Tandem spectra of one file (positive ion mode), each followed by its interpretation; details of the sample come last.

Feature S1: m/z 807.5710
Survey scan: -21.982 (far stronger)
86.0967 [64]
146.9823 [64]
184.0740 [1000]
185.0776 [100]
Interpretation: Likely the lipid PC 38:6 (C46H80NO8P, [M+H]+). The selected precursor is its M+1 isotope peak. Estimated probability 0.87. Retention time: 546 s. CE 27.5.

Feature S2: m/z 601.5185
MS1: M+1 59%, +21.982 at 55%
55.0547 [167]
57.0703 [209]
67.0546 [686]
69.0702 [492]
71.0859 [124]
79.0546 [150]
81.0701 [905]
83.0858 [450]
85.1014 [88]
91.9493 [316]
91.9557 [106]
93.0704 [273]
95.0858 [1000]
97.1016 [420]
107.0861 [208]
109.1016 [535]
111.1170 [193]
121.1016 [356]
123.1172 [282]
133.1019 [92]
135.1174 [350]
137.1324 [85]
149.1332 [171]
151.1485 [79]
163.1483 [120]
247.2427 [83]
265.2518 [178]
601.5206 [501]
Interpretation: Likely formula C39H70O5 ([M+H-H2O]+, ion C39H69O4+). Estimated probability 0.89. Retention time: 540 s. CE 27.5.
Peak assignments: 601.5206 = precursor | 265.2518 = C18H33O+ | 247.2427 = C18H31+ | 163.1483 = C12H19+ | 151.1485 = C11H19+ | 149.1332 = C11H17+ | 137.1324 = C10H17+ | 135.1174 = C10H15+ | 133.1019 = C10H13+ | 123.1172 = C9H15+ | 121.1016 = C9H13+ | 111.1170 = C8H15+ | 109.1016 = C8H13+ | 107.0861 = C8H11+ | 97.1016 = C7H13+ | 95.0858 = C7H11+ | 93.0704 = C7H9+ | 85.1014 = C6H13+ | 83.0858 = C6H11+ | 81.0701 = C6H9+ | 79.0546 = C6H7+ | 71.0859 = C5H11+ | 69.0702 = C5H9+ | 67.0546 = C5H7+ | 57.0703 = C4H9+ | 55.0547 = C4H7+

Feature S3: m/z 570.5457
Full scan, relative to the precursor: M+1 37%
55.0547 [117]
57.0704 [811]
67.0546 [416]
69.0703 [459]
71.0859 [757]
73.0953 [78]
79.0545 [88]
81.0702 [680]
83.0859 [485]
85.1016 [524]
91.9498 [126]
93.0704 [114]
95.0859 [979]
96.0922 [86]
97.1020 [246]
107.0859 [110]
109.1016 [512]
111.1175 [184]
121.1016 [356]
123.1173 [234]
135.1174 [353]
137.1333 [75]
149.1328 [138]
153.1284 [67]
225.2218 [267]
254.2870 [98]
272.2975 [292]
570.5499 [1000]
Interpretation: Ranked ion formulas (unconfirmed): C35H72NO4+ (97% of fragment height). If C35H72NO4+: fragment formulas: 272.2975 C17H38NO+, 254.2870 C17H36N+, 225.2218 C15H29O+, 153.1284 C10H17O+, 149.1328 C11H17+, 137.1333 C10H17+, 135.1174 C10H15+, 123.1173 C9H15+, 121.1016 C9H13+, 111.1175 C8H15+, 109.1016 C8H13+, 107.0859 C8H11+, 97.1020 C7H13+, 95.0859 C7H11+, 93.0704 C7H9+, 85.1016 C6H13+, 83.0859 C6H11+, 81.0702 C6H9+, 79.0545 C6H7+, 71.0859 C5H11+, 69.0703 C5H9+, 67.0546 C5H7+, 57.0704 C4H9+, 55.0547 C4H7+. Retention time: 535 s. CE 27.5.

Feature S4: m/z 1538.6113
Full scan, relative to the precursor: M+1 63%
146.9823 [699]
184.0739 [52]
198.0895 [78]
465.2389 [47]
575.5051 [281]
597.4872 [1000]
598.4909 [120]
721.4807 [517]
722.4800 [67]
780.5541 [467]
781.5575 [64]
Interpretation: Likely multiply charged ion. Another ion of the same compound would help confirm this. Estimated probability 0.90. Retention time: 552 s. CE 27.5.

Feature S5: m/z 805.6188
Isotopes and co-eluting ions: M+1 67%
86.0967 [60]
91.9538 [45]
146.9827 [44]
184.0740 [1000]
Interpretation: Ion formula probably C45H87N2NaO6P+. This spectrum alone may not be enough to confirm it. Estimated probability 0.68. Retention time: 542 s. CE 27.5.
Peak assignments: 146.9827 = C2H5NaO4P+ | 86.0967 = C5H12N+

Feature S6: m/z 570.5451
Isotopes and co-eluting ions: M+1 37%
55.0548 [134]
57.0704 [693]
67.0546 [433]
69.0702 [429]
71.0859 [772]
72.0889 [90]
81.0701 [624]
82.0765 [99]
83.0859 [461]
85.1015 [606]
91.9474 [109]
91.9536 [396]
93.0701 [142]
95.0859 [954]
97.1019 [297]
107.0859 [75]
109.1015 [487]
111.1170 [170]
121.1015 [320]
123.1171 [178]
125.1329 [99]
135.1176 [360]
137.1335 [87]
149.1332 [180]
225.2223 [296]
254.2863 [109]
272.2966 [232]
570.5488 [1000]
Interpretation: Ranked ion formulas (unconfirmed): C35H72NO4+ (95% of fragment height). If C35H72NO4+: fragments: 272.2966 C17H38NO+, 254.2863 C17H36N+, 225.2223 C15H29O+, 149.1332 C11H17+, 137.1335 C10H17+, 135.1176 C10H15+, 125.1329 C9H17+, 123.1171 C9H15+, 121.1015 C9H13+, 111.1170 C8H15+, 109.1015 C8H13+, 107.0859 C8H11+, 97.1019 C7H13+, 95.0859 C7H11+, 93.0701 C7H9+, 85.1015 C6H13+, 83.0859 C6H11+, 81.0701 C6H9+, 71.0859 C5H11+, 69.0702 C5H9+, 67.0546 C5H7+, 57.0704 C4H9+, 55.0548 C4H7+. Retention time: 559 s. CE 27.5.

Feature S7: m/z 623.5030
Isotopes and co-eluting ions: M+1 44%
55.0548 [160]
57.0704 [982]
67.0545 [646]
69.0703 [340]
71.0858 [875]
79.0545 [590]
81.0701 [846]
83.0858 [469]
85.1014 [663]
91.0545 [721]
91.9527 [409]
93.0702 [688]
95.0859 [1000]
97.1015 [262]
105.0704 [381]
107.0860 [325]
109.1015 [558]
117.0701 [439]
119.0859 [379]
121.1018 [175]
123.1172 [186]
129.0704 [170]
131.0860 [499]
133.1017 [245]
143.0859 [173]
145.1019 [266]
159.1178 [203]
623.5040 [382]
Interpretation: Ion formula probably C41H67O4+. Retention time: 532 s. CE 27.5.
Peak assignments: 623.5040 = precursor | 159.1178 = C12H15+ | 145.1019 = C11H13+ | 143.0859 = C11H11+ | 133.1017 = C10H13+ | 131.0860 = C10H11+ | 129.0704 = C10H9+ | 123.1172 = C9H15+ | 121.1018 = C9H13+ | 119.0859 = C9H11+ | 117.0701 = C9H9+ | 109.1015 = C8H13+ | 107.0860 = C8H11+ | 105.0704 = C8H9+ | 97.1015 = C7H13+ | 95.0859 = C7H11+ | 93.0702 = C7H9+ | 91.0545 = C7H7+ | 85.1014 = C6H13+ | 83.0858 = C6H11+ | 81.0701 = C6H9+ | 79.0545 = C6H7+ | 71.0858 = C5H11+ | 69.0703 = C5H9+ | 67.0545 = C5H7+ | 57.0704 = C4H9+ | 55.0548 = C4H7+

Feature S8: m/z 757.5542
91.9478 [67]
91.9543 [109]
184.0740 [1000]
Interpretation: Likely the lipid PC 34:3 (C42H78NO8P, [M+H]+). The selected precursor is its M+1 isotope peak. Estimated probability 0.85. The spectrum may be mixed. Retention time: 546 s. CE 27.5.

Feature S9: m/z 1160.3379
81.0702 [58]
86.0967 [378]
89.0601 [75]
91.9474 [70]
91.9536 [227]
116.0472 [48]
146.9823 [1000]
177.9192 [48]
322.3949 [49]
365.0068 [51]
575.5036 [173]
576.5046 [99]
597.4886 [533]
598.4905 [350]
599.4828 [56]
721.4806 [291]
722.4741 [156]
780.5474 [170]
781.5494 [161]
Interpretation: Low-mass fragments fit 89.0601 C4H9O2+, 86.0967 C5H12N+, 81.0702 C6H9+. Often a marker: 86.0967 (leucine or isoleucine immonium); isomers are possible. Retention time: 556 s. CE 27.5.

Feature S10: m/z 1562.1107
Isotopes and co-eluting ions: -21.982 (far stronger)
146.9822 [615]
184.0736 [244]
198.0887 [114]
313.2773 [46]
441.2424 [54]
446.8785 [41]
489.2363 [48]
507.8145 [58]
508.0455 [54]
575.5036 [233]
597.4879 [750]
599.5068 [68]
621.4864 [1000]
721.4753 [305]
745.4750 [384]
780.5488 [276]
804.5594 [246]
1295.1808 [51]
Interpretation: Ion formula probably C86H160N2NaO16P2+. Another ion of the same compound would help confirm this. Some main peaks are unassigned, so the spectrum may be mixed. Retention time: 539 s. CE 27.5.

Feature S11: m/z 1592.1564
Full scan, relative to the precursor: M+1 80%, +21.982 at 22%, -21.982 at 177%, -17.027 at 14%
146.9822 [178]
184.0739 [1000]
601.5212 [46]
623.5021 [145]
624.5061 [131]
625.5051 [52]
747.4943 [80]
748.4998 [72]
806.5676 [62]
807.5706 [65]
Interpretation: Ion formula probably C90H165N2O16P2+. Retention time: 562 s. CE 27.5.
Peak assignments: 184.0739 = C5H15NO4P+

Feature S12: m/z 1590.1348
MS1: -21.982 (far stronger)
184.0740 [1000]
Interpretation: Likely the lipid PC 36:3 (C44H82NO8P, [2M+Na]+). Another ion of the same compound would help confirm this. Estimated probability 0.85. Retention time: 549 s. CE 27.5.

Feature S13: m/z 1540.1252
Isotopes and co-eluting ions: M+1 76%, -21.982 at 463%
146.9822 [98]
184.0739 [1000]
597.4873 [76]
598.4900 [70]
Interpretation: Ion formula probably C86H161N2O16P2+. Retention time: 555 s. CE 27.5.
Peak assignments: 184.0739 = C5H15NO4P+

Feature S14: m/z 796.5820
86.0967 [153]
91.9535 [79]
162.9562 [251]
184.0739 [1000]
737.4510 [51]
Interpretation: Likely formula C45H82NO8P ([M+H]+, ion C45H83NO8P+). Class: Glycerophospholipids. Estimated probability 0.86. The spectrum may be mixed. Retention time: 552 s. CE 27.5.
Peak assignments: 184.0739 = C5H15NO4P+ | 86.0967 = C5H12N+

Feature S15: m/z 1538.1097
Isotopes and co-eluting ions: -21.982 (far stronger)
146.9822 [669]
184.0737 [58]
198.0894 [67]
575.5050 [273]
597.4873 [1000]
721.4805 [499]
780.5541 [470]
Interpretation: Composition C84H160N2NaO16P2+; not identified further. Another ion of the same compound would help confirm this. Some main peaks are unassigned, so the spectrum may be mixed. Retention time: 549 s. CE 27.5.

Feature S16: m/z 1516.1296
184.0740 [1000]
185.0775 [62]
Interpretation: [2M+H]+ of PC 34:2, C42H80NO8P. Another ion of the same compound would help confirm this. Estimated probability 0.92. Retention time: 549 s. CE 27.5.
Peak assignments: 184.0740 = C5H15NO4P+

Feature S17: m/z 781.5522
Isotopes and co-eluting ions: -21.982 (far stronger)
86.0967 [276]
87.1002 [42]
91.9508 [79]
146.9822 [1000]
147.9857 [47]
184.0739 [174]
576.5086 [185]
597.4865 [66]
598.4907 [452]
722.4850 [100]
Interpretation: Tentatively the lipid PC 34:2 (C42H80NO8P, [M+Na]+). The selected precursor is its M+1 isotope peak. Estimated probability 0.68. Retention time: 546 s. CE 27.5.

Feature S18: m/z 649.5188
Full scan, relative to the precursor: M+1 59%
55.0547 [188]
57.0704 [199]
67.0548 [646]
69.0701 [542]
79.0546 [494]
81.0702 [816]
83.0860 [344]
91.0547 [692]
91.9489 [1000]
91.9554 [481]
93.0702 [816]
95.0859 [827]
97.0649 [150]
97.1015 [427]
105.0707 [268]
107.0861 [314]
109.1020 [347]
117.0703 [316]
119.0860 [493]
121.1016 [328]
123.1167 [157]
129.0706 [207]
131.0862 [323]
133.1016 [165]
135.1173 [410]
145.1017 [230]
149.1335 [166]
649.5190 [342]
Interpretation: Composition C43H69O4+; not identified further. Estimated probability 0.96. Retention time: 536 s. CE 27.5.
Peak assignments: 649.5190 = precursor | 149.1335 = C11H17+ | 145.1017 = C11H13+ | 135.1173 = C10H15+ | 133.1016 = C10H13+ | 131.0862 = C10H11+ | 129.0706 = C10H9+ | 123.1167 = C9H15+ | 121.1016 = C9H13+ | 119.0860 = C9H11+ | 117.0703 = C9H9+ | 109.1020 = C8H13+ | 107.0861 = C8H11+ | 105.0707 = C8H9+ | 97.1015 = C7H13+ | 97.0649 = C6H9O+ | 95.0859 = C7H11+ | 93.0702 = C7H9+ | 91.0547 = C7H7+ | 83.0860 = C6H11+ | 81.0702 = C6H9+ | 79.0546 = C6H7+ | 69.0701 = C5H9+ | 67.0548 = C5H7+ | 57.0704 = C4H9+ | 55.0547 = C4H7+

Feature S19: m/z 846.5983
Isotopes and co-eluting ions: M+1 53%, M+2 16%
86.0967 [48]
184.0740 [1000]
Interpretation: Likely formula C49H84NO8P ([M+H]+, ion C49H85NO8P+). A better scan would help confirm this. Estimated probability 0.76. Retention time: 565 s. CE 27.5.
Peak assignments: 184.0740 = C5H15NO4P+ | 86.0967 = C5H12N+

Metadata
Sample origin: Mus musculus
Mass spectrometer: Thermo Q Exactive Orbitrap
This injection: material: blood plasma; medium: control diet; treatment: vehicle; chromatography: Reversed phase; Thermo Acclaim C30 (150 x 2.1mm,3um); diet: ctrl; sample source: Plasma
Dataset: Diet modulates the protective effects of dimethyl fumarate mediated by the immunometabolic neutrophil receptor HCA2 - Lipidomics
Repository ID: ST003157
